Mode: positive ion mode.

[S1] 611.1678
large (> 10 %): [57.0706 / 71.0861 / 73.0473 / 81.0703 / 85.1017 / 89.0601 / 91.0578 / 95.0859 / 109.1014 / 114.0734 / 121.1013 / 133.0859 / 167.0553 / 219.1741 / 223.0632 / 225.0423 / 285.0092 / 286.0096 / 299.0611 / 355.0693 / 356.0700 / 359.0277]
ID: Likely siloxane background ion. Confidence 0.95. RT = 3663 s

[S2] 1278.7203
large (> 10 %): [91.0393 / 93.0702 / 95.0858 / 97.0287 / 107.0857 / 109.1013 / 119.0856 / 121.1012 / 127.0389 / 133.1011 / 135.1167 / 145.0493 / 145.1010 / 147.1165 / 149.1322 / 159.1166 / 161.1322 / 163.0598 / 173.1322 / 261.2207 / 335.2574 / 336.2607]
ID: Small ions: 173.1322 C13H17+, 161.1322 C12H17+, 159.1166 C12H15+, 149.1322 C11H17+, 147.1165 C11H15+, 145.1010 C11H13+, 135.1167 C10H15+, 133.1011 C10H13+, 127.0389 C6H7O3+, 121.1012 C9H13+, 119.0856 C9H11+, 109.1013 C8H13+, 107.0857 C8H11+, 97.0287 C5H5O2+, 95.0858 C7H11+, 93.0702 C7H9+, 91.0393 C3H7O3+. RT = 3664 s

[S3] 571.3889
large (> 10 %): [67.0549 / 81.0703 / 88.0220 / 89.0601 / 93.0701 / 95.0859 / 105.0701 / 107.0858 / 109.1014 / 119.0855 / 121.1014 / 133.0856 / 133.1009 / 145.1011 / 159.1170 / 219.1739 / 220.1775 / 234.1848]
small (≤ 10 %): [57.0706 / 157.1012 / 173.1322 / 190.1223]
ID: Small ions: 173.1322 C13H17+, 159.1170 C12H15+, 157.1012 C12H13+, 145.1011 C11H13+, 133.1009 C10H13+, 133.0856 C6H13O3+, 121.1014 C9H13+, 119.0855 C9H11+, 109.1014 C8H13+, 107.0858 C8H11+, 105.0701 C8H9+, 95.0859 C7H11+, 93.0701 C7H9+, 89.0601 C4H9O2+, 81.0703 C6H9+. Commonly read as 133.0856 (polyethylene glycol unit), 89.0601 (polyethylene glycol unit), though other structures fit. RT = 3664 s

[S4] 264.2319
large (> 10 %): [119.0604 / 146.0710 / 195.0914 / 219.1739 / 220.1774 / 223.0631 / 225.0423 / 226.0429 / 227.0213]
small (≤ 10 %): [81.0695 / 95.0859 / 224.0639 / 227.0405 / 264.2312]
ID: Best ion formula, uncertain: C17H30NO+. Much of the strong signal is not assigned to this ion. RT = 3665 s

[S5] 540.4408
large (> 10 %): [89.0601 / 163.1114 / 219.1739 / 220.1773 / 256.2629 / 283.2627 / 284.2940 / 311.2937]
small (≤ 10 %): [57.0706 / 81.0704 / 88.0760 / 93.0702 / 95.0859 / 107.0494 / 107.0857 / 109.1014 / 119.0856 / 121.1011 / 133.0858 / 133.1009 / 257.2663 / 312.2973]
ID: Small ions: 163.1114 C11H15O+, 133.0858 C6H13O3+, 121.1011 C9H13+, 95.0859 C7H11+, 89.0601 C4H9O2+, 81.0704 C6H9+. RT = 3666 s

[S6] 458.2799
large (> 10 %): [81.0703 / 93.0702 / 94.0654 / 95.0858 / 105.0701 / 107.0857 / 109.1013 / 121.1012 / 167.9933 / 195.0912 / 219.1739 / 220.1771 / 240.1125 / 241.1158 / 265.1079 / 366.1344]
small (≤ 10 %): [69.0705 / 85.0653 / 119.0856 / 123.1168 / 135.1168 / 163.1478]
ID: Small ions: 163.1478 C12H19+, 135.1168 C10H15+, 123.1168 C9H15+, 121.1012 C9H13+, 119.0856 C9H11+, 109.1013 C8H13+, 107.0857 C8H11+, 105.0701 C8H9+, 95.0858 C7H11+, 94.0654 C6H8N+, 93.0702 C7H9+, 85.0653 C5H9O+, 81.0703 C6H9+. RT = 3666 s

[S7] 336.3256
large (> 10 %): [55.0549 [C4H7+] / 57.0706 [C4H9+] / 67.0548 [C5H7+] / 69.0705 [C5H9+] / 71.0861 [C5H11+] / 72.0813 [C4H10N+] / 81.0703 [C6H9+] / 83.0860 [C6H11+] / 88.0219 / 95.0858 [C7H11+] / 97.1015 [C7H13+] / 98.0603 [C5H8NO+] / 109.1013 [C8H13+] / 111.1170 [C8H15+] / 121.1012 [C9H13+] / 123.1168 [C9H15+] / 135.1167 [C10H15+] / 256.2629 [C16H34NO+ (loss of C6H8)] / 299.0611 / 319.2990 [C22H39O+ (loss of NH3)] / 334.3010 / 336.3254 [C22H42NO+ precursor]]
ID: Best ion formula, uncertain: C22H42NO+. Confidence 0.84. RT = 3666 s

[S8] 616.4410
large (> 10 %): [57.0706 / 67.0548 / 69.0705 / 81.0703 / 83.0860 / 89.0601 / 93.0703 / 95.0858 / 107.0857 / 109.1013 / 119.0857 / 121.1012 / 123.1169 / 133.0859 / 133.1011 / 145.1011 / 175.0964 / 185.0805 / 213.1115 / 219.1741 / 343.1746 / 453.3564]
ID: Small ions: 145.1011 C11H13+, 133.1011 C10H13+, 133.0859 C6H13O3+, 123.1169 C9H15+, 121.1012 C9H13+, 119.0857 C9H11+, 109.1013 C8H13+, 107.0857 C8H11+, 95.0858 C7H11+, 93.0703 C7H9+, 89.0601 C4H9O2+, 83.0860 C6H11+, 81.0703 C6H9+. Commonly read as 133.0859 (polyethylene glycol unit), 89.0601 (polyethylene glycol unit), though other structures fit. RT = 3667 s

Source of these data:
Organism: Nelumbo nucifera
Acquired on: Q Exactive
Study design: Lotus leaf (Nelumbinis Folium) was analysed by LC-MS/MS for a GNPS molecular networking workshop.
Run details: material: leaf; method: Q Exactive
Study: Workshop molecular network
Tags: Lotus leaf (Nelumbinis Folium), GNPS
Repository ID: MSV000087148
